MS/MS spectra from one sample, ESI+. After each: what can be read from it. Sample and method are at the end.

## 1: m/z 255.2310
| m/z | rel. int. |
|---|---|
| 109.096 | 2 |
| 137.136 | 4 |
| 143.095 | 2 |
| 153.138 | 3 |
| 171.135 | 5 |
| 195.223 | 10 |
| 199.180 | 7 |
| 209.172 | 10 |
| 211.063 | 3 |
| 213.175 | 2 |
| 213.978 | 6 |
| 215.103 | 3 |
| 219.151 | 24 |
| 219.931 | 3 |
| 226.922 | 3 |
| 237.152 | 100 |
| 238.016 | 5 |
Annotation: Best ion formula, uncertain: C16H31O2+. A better scan would help confirm this. Some main peaks are unassigned, so the spectrum may be mixed. Retention time: 1.0 min.

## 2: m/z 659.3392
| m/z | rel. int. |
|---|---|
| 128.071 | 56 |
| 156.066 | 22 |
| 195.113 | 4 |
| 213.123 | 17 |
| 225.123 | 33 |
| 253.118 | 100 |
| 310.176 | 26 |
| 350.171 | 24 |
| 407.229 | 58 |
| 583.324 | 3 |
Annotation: Fragments with one fitting formula: 156.066 C7H10NO3+, 128.071 C6H10NO2+. Candidate ion formulas, none certain: C31H51N2O13+ (score 0.30, explains 100%). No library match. Retention time: 2.6 min.

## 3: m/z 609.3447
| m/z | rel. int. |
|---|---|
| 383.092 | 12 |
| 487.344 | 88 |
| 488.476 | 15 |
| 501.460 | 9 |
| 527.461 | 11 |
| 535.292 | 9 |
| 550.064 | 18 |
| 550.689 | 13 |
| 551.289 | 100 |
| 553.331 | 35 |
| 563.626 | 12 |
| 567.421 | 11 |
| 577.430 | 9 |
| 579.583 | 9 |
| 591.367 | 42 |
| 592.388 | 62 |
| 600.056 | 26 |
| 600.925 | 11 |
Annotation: Likely siloxane background ion. A better scan would help confirm this. Retention time: 3.1 min.

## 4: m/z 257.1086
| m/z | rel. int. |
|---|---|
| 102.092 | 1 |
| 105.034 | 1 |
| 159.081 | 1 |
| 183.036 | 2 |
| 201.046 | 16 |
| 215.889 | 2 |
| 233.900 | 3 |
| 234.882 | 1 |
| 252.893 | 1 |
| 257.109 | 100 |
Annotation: Losses from the precursor: C4H8 to 201.046. Candidate ion formulas, none certain: C15H14FN2O+ (score 0.69, explains 61%). Top candidate: [M+H]+ of C15H13FN2O. If C15H14FN2O+: fragments: 201.046 C11H6FN2O+, 159.081 C11H11O+, 105.034 C7H5O+. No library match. Retention time: 6.3 min.

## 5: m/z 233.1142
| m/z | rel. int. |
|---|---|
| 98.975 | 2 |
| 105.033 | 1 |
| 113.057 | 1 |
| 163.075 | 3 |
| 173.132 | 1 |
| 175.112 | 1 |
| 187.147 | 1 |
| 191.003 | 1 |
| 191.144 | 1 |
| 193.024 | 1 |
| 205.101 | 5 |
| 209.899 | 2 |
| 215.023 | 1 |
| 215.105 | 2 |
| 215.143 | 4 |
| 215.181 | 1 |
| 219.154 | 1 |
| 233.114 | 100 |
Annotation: Formula: undetermined. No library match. Retention time: 6.3 min.

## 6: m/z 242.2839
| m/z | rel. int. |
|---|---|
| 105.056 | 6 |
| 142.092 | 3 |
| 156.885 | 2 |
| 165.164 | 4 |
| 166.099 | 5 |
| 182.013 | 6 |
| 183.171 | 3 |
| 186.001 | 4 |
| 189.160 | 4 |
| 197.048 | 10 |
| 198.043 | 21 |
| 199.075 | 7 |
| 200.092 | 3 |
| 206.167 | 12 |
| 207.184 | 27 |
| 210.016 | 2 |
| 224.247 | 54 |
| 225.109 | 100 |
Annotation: Best ion formula, uncertain: C16H36N+. Some main peaks are unassigned, so the spectrum may be mixed. Retention time: 6.5 min.

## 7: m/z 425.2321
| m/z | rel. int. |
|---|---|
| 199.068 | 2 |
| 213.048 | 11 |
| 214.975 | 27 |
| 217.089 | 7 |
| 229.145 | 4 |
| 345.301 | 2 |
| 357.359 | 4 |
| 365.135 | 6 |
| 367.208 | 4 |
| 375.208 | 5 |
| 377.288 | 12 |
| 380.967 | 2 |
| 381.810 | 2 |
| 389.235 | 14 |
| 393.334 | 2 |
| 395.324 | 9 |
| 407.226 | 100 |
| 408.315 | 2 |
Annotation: The ion is C26H33O5+. A better scan would help confirm this. Retention time: 7.1 min.

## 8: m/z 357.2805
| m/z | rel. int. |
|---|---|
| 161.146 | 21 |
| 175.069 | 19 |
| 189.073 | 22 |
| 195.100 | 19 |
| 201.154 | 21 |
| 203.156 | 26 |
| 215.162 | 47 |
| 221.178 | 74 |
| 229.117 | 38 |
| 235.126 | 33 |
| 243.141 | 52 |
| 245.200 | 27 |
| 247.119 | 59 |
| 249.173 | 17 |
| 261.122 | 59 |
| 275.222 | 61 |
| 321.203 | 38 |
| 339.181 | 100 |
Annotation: Formula: undetermined. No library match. Retention time: 8.1 min.

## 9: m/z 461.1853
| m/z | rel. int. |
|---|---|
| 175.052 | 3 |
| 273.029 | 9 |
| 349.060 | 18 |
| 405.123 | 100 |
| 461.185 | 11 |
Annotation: Losses from the precursor: C4H8 to 405.123. Candidate ion formulas, none certain: C21H35O7P2+ (score 0.38, explains 100%). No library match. Retention time: 8.8 min.

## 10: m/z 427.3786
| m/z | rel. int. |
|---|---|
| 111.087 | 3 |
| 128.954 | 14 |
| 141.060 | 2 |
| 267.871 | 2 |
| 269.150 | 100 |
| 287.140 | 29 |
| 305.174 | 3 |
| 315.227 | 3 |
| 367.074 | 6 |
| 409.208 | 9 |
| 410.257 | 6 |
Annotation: The ion is C26H51O4+. A better scan would help confirm this. Some main peaks are unassigned, so the spectrum may be mixed. Retention time: 9.1 min.

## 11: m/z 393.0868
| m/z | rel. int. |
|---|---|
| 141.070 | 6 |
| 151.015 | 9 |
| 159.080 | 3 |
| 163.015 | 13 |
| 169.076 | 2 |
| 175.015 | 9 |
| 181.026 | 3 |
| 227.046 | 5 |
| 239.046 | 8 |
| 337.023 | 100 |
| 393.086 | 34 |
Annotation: Losses from the precursor: C4H8 to 337.023. Fragments with one fitting formula: 141.070 C11H9+. Formula: undetermined. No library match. Retention time: 10.3 min.

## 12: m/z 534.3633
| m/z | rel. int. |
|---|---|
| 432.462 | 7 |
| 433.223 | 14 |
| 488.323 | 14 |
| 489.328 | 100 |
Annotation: Losses from the precursor: C2H6O to 488.323. Candidate ion formulas, none certain: C27H52NO9+ (score 0.37, explains 53%). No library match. Retention time: 10.9 min.

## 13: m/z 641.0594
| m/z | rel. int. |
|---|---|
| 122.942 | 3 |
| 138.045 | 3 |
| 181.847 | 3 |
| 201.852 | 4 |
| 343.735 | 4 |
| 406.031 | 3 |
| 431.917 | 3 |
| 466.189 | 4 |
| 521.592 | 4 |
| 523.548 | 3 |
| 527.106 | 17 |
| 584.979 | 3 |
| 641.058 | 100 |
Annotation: Likely inorganic or metal-containing ion. Retention time: 14.9 min.

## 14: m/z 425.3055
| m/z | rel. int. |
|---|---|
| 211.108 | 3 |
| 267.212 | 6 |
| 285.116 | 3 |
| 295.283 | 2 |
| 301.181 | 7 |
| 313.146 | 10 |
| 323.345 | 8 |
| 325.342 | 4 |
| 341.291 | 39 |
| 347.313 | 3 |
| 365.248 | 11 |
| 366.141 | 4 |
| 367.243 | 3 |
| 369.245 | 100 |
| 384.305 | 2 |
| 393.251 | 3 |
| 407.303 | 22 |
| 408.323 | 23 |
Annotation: Best ion formula, uncertain: C28H41O3+. A better scan would help confirm this. Retention time: 15.5 min.

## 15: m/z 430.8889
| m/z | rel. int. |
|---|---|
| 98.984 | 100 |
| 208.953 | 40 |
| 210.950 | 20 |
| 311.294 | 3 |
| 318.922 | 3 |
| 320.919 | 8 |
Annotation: Likely inorganic or metal-containing ion. Retention time: 15.6 min.

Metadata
Source: Homo sapiens
Instrument: LTQ Orbitrap Velos
Treatment: mock infection
Time: 24 h
Strain: Calu-3
Material: cultured lung cells, lipid extract
Method: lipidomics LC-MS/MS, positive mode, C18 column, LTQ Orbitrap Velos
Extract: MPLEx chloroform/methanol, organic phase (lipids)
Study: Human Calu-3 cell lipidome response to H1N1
